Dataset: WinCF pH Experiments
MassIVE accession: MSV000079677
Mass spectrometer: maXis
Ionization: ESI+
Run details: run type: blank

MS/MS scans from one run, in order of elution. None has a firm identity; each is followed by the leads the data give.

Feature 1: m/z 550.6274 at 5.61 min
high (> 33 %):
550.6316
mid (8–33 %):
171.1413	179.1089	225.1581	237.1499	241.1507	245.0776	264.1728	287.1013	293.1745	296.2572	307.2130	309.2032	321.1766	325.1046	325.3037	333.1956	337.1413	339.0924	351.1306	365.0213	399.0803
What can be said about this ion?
Best ion formula, uncertain: C38H80N+. Much of the strong signal is not assigned to this ion.

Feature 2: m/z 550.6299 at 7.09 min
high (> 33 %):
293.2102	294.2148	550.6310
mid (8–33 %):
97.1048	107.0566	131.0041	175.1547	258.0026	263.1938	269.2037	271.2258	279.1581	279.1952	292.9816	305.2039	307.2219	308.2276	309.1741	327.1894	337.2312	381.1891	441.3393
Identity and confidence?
Best ion formula, uncertain: C38H80N+. This scan alone may not settle the call. Much of the strong signal is not assigned to this ion.

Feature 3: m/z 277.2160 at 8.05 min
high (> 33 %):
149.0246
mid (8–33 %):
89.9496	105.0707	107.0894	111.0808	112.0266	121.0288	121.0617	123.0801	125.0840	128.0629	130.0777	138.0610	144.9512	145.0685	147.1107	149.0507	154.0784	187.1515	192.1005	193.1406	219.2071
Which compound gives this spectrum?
Best ion formula, uncertain: C18H29O2+. Much of the strong signal is not assigned to this ion.

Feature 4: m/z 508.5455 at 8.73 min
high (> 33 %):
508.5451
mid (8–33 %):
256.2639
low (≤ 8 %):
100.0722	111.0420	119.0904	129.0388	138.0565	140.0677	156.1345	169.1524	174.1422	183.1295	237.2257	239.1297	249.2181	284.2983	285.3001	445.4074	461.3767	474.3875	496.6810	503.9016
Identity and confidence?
Best ion formula, uncertain: C34H70NO+.

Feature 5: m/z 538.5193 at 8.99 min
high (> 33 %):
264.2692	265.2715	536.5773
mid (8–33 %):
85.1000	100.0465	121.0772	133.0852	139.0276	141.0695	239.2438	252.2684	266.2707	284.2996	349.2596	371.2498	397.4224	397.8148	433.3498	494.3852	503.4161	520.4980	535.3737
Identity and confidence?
A weak lead: Cer 34:1;O2, C34H67NO3, [M+H]+. Much of the strong signal is not assigned to this ion.

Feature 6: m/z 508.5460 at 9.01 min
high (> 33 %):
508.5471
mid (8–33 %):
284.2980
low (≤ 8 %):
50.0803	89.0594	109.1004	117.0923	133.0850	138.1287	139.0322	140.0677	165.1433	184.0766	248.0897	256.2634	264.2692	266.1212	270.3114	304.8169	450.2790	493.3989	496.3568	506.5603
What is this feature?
Best ion formula, uncertain: C34H70NO+. This scan alone may not settle the call.

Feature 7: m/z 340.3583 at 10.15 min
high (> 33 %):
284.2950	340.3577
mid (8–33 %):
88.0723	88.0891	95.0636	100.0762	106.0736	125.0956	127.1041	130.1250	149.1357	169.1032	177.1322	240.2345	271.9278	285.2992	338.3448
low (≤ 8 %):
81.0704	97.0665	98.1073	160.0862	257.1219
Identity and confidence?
Likely formula C22H45NO ([M+H]+, ion C22H46NO+).
Structure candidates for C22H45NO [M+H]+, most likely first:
  0.39 N-butyloctadecanamide, CCCCCCCCCCCCCCCCCC(=O)NCCCC
  0.61 something else
Peaks:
  81.0704 C6H9+
  100.0762 C5H10NO+
  125.0956 C8H13O+
  284.2950 C18H38NO+ loss of C4H8
  340.3577 C22H46NO+ (precursor)

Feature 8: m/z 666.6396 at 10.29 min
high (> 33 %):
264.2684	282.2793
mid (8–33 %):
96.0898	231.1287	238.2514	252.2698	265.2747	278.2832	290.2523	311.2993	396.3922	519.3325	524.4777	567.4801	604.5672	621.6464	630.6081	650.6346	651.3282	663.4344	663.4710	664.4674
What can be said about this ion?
Likely formula C42H83NO4 ([M+H]+, ion C42H84NO4+). Likely class: Sphingolipids.
Peaks:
  238.2514 C16H32N+
  252.2698 C17H34N+
  264.2684 C18H34N+
  278.2832 C19H36N+
  282.2793 C18H36NO+
  604.5672 C39H74NO3+ loss of C3H10O

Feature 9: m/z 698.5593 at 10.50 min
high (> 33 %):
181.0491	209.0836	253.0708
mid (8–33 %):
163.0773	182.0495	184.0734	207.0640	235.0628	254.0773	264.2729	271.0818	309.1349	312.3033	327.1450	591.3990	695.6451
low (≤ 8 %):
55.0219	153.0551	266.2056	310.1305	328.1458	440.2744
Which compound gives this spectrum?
Best ion formula, uncertain: C40H76NO8+. This scan alone may not settle the call.
Peaks:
  153.0551 C8H9O3+
  181.0491 C9H9O4+
  184.0734 C9H12O4+•
  207.0640 C11H11O4+
  209.0836 C14H11NO+•
  253.0708 C12H13O6+
  254.0773 C12H14O6+•
  271.0818 C12H15O7+
  327.1450 C16H23O7+

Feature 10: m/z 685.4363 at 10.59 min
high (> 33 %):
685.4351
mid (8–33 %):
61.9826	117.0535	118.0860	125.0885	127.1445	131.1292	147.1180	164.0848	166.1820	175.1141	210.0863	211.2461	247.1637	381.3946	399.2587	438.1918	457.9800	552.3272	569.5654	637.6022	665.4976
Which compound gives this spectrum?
Composition C42H63NaO4P+; not identified further. Another ion of the same compound would help confirm this. Much of the strong signal is not assigned to this ion.

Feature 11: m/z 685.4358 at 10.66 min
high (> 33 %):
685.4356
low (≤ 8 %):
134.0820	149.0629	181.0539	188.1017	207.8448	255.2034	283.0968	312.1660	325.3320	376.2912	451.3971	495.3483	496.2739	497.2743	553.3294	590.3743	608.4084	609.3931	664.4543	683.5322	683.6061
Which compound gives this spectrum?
Best ion formula, uncertain: C42H63NaO4P+. Another ion of the same compound would help confirm this.

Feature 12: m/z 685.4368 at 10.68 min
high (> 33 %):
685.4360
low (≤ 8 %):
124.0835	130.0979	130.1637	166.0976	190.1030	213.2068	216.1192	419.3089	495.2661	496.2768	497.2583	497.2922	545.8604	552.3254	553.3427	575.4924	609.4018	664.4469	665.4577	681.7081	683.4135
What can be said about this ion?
Composition C42H63NaO4P+; not identified further. Another ion of the same compound would help confirm this.

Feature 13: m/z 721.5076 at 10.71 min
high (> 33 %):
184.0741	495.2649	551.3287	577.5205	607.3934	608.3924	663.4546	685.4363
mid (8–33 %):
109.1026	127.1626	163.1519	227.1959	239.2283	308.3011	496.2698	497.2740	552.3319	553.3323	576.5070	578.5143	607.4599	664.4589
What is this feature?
Best ion formula, uncertain: C44H70N2O4P+. Another ion of the same compound would help confirm this.
Peaks:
  184.0741 C5H15NO4P+
  495.2649 C30H40O4P+
  551.3287 C34H48O4P+ loss of C10H22N2
  577.5205 C40H67NO+•
  663.4546 C42H64O4P+ loss of C2H6N2

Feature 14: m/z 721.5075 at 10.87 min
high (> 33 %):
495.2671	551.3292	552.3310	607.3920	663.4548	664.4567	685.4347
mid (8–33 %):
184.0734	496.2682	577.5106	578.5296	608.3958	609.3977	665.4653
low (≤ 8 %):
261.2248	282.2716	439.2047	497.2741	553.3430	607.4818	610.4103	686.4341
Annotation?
Best ion formula, uncertain: C44H70N2O4P+. Another ion of the same compound would help confirm this.
Peaks:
  184.0734 C5H15NO4P+
  439.2047 C26H32O4P+
  495.2671 C30H40O4P+
  551.3292 C34H48O4P+ loss of C10H22N2
  553.3430 C34H50O4P+ loss of C10H20N2
  577.5106 C39H65N2O+ loss of C5H5O3P
  578.5296 C40H68NO+ loss of C4H2NO3P
  607.3920 C38H56O4P+ loss of C6H14N2
  663.4548 C42H64O4P+ loss of C2H6N2
  665.4653 C42H66O4P+ loss of C2H4N2

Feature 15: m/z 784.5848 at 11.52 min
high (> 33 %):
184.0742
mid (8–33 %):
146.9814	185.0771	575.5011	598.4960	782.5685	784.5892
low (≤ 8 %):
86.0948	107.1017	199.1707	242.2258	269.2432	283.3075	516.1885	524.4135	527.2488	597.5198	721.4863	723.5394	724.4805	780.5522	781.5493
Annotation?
Probably PC 36:3, C44H82NO8P, as [M+H]+.
Peaks:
  184.0742 C5H15NO4P+
  575.5011 C37H67O4+
  597.5198 C40H69O3+ loss of C4H14NO5P
  598.4960 C35H69NO4P+ loss of C9H14O4
  784.5892 C44H83NO8P+ (precursor)

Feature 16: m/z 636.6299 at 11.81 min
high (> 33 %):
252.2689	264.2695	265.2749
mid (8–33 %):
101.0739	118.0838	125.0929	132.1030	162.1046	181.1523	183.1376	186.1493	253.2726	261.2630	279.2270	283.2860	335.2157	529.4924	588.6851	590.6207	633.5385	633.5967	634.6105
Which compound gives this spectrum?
Probably Cer 41:1;O2, C41H81NO3, as [M+H]+.

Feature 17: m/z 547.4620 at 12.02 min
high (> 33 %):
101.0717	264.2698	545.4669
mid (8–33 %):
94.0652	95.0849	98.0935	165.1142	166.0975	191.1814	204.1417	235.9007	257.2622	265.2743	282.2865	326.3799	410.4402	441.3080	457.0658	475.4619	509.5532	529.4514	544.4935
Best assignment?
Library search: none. Formula: undetermined. Precursor loses H2O to 529.4514. Small ions: 101.0717 C4H9N2O+, 95.0849 C7H11+, 94.0652 C6H8N+.

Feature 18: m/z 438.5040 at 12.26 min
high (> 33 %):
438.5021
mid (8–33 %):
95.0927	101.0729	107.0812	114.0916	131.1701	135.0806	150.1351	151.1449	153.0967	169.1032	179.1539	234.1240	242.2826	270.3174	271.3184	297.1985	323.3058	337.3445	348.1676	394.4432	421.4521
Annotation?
Best ion formula, uncertain: C30H64N+. Much of the strong signal is not assigned to this ion.

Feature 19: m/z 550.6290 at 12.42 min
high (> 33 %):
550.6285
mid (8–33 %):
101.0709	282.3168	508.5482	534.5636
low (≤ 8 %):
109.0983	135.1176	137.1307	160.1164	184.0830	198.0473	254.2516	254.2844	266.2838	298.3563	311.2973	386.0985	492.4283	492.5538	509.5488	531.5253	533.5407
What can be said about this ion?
Best ion formula, uncertain: C38H80N+.

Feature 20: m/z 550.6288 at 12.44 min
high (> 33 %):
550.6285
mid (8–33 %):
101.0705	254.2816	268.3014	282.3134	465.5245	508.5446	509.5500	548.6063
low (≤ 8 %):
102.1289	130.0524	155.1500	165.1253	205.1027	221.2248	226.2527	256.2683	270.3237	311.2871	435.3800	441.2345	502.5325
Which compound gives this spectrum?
Best ion formula, uncertain: C38H80N+.

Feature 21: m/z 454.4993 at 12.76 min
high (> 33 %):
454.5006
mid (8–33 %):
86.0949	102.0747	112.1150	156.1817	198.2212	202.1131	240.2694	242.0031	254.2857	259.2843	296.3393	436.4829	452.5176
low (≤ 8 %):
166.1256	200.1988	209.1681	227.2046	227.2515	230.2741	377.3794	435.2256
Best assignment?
Best ion formula, uncertain: C30H64NO+. This scan alone may not settle the call.

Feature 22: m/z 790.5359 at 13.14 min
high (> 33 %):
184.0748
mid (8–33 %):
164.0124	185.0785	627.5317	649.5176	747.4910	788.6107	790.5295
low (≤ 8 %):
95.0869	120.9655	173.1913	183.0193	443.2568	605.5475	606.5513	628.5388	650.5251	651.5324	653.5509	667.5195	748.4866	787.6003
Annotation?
Best ion formula, uncertain: C45H77NO8P+. Likely class: Glycerophospholipids.
Peaks:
  183.0193 C8H8O3P+
  184.0748 C12H10NO+
  443.2568 C23H40O6P+
  605.5475 C39H73O4+ loss of C6H4NO4P
  627.5317 C41H71O4+ loss of C4H6NO4P
  649.5176 C43H69O4+ loss of C2H8NO4P
  650.5251 C39H73NO4P+ loss of C6H4O4
  651.5324 C43H71O4+ loss of C2H6NO4P
  653.5509 C43H73O4+ loss of C2H4NO4P
  667.5195 C43H72O3P+ loss of C2H5NO5
  747.4910 C43H72O8P+ loss of C2H5N
  748.4866 C42H71NO8P+ loss of C3H6
  790.5295 C45H77NO8P+ (precursor)
